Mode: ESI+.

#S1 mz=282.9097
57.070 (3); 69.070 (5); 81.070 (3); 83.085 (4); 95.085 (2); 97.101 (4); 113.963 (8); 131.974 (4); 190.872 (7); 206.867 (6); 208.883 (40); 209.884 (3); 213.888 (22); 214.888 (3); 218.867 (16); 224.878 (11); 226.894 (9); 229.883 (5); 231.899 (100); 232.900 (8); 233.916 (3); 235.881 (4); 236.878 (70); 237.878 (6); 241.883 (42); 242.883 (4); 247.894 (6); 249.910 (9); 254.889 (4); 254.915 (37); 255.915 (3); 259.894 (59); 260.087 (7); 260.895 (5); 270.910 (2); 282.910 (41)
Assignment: Reads as inorganic or metal-containing ion. (p = 0.80). tR 12.2 min.

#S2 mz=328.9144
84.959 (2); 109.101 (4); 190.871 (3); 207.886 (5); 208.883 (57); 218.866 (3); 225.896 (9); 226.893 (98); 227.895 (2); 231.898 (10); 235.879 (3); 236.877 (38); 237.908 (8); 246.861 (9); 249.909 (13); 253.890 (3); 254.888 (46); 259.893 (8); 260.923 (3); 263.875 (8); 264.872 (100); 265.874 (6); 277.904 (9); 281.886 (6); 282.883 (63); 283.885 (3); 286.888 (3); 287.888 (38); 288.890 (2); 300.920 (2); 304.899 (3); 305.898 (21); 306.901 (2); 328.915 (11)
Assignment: Reads as inorganic or metal-containing ion. (p = 0.80). tR 12.2 min.

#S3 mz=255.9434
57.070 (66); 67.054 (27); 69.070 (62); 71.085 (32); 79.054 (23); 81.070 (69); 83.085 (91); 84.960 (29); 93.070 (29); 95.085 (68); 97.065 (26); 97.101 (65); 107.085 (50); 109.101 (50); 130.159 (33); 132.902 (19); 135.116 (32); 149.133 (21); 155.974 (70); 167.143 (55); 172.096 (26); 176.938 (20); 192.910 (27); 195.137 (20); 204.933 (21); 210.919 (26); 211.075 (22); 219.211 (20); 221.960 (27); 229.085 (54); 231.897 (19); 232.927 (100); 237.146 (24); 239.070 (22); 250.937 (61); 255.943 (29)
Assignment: Reads as inorganic or metal-containing ion. This scan alone may not settle the call. (p = 0.78). tR 12.3 min.

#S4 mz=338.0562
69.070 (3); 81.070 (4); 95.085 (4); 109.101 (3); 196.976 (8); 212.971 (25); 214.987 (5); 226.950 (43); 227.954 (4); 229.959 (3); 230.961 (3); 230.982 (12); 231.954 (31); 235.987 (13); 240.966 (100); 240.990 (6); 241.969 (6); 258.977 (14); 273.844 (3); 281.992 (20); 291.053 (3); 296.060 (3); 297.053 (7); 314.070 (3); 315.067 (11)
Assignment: Reads as inorganic or metal-containing ion. (p = 0.80). tR 12.3 min.

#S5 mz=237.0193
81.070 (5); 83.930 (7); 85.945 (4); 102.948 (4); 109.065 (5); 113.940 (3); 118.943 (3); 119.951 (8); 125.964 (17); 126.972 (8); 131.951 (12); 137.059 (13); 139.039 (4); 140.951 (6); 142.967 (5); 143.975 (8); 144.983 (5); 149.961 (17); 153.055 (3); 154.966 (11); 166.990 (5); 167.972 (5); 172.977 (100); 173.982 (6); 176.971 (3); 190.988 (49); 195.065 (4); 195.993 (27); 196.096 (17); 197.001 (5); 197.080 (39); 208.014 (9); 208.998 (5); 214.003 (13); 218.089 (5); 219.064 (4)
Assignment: Reads as iron adduct ion (FeC8H11N3O2+). This scan alone may not settle the call. (p = 0.86). tR 12.3 min.

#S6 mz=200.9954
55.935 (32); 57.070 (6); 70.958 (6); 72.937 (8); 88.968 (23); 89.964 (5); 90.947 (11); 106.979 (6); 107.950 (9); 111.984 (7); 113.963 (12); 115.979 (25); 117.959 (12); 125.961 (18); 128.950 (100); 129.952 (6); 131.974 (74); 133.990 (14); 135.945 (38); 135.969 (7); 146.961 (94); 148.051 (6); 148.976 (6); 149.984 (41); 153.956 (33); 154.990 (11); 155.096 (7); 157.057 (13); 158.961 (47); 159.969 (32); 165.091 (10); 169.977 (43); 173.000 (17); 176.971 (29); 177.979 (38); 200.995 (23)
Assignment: Reads as inorganic or metal-containing ion. (p = 0.80). tR 12.3 min.

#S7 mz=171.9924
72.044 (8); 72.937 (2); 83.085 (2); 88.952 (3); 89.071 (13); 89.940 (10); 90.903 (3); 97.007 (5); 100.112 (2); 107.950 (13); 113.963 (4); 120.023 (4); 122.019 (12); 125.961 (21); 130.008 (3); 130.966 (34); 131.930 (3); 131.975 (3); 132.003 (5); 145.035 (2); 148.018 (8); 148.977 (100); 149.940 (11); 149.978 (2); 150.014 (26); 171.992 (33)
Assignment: Reads as inorganic or metal-containing ion. (p = 0.80). tR 12.3 min.

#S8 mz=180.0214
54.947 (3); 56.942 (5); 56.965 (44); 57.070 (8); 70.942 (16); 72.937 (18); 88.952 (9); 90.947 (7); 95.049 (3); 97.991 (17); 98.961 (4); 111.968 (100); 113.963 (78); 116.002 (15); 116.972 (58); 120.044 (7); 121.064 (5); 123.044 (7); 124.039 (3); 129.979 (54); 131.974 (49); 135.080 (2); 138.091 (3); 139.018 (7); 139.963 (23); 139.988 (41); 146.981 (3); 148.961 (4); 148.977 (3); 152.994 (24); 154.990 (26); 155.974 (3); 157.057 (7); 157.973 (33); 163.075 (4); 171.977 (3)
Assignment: Reads as inorganic or metal-containing ion. (p = 0.80). tR 12.3 min.

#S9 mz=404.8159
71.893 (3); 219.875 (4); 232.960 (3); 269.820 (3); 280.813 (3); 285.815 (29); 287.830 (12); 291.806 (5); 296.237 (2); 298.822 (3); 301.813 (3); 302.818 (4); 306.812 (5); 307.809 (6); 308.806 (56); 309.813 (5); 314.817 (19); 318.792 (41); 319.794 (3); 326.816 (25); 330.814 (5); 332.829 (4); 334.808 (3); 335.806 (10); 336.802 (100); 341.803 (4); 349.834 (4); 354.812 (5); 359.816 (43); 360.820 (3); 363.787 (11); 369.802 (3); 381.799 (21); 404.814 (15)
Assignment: Reads as inorganic or metal-containing ion. (p = 0.80). tR 12.3 min.

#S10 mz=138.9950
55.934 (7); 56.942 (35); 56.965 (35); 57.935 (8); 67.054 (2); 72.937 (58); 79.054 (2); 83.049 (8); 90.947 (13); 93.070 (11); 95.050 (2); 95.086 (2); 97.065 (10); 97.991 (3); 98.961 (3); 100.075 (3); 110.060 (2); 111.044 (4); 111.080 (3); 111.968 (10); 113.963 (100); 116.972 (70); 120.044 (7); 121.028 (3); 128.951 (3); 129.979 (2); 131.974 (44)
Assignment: Reads as inorganic or metal-containing ion. (p = 0.80). tR 12.3 min.

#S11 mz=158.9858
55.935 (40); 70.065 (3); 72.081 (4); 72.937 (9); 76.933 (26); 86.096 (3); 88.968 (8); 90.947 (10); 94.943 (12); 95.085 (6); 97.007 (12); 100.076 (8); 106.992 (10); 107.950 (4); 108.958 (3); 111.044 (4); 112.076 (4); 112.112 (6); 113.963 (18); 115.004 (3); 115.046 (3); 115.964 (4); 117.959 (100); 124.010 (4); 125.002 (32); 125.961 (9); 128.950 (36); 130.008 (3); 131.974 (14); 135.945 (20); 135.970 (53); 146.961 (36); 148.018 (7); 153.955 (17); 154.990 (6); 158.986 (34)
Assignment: Reads as inorganic or metal-containing ion. (p = 0.80). tR 12.3 min.

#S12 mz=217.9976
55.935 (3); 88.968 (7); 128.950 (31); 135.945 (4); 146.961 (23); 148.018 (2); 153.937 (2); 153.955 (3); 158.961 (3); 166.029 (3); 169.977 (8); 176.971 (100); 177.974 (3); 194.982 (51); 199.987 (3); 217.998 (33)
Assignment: Reads as inorganic or metal-containing ion. (p = 0.80). tR 12.3 min.

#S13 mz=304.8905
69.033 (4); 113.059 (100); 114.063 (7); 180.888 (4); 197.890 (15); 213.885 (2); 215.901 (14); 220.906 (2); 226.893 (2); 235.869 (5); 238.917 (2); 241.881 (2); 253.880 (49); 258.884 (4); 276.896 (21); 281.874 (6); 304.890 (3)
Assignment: Reads as inorganic or metal-containing ion. (p = 0.80). tR 12.3 min.

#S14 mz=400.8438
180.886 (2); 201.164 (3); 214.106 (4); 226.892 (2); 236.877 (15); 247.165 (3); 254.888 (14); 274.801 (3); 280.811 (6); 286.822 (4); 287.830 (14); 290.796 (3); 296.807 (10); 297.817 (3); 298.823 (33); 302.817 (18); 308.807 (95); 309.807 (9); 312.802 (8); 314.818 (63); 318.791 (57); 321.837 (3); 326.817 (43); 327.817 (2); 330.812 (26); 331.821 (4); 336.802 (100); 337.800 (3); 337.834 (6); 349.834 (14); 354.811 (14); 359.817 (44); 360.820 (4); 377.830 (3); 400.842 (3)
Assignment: Reads as inorganic or metal-containing ion. (p = 0.80). tR 12.3 min.

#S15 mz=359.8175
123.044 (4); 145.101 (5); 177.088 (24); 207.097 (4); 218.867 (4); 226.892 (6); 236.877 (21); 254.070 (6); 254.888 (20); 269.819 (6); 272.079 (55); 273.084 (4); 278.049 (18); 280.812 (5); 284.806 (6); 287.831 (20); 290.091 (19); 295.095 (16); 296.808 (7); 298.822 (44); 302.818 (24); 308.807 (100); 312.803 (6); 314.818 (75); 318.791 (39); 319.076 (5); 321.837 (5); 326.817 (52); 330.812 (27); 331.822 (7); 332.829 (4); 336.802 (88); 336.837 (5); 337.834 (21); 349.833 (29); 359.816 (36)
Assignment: Reads as inorganic or metal-containing ion. (p = 0.80). tR 12.4 min.

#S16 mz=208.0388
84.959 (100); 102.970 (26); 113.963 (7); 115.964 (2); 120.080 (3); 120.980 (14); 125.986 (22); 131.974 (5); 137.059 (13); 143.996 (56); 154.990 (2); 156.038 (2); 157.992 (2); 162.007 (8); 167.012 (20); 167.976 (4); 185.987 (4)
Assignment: Reads as calcium adduct ion (CaC7H10N3O2+). (p = 0.63). tR 12.4 min.

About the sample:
Acquired on: Q Exactive
Run type: medium control
Material: fungal culture extract
Extract: ethyl acetate
Time: 3 weeks
Method: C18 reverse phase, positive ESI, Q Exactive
Data set: Chemical and Genetic Fungal Diversity
